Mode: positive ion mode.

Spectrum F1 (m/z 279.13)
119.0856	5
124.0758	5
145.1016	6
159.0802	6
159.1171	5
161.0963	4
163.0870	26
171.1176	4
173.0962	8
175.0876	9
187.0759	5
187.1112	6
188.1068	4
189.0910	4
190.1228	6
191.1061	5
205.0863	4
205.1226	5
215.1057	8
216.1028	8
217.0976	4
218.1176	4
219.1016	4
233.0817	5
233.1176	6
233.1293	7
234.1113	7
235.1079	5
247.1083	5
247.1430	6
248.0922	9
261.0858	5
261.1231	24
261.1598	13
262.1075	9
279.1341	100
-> Small ions: 124.0758 C7H10NO+, 119.0856 C9H11+. Elutes at 203 s.

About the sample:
Source given for the study: environmental samples
Instrument: Q Exactive
Extract: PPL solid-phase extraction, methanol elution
Material: seawater dissolved organic matter
Method: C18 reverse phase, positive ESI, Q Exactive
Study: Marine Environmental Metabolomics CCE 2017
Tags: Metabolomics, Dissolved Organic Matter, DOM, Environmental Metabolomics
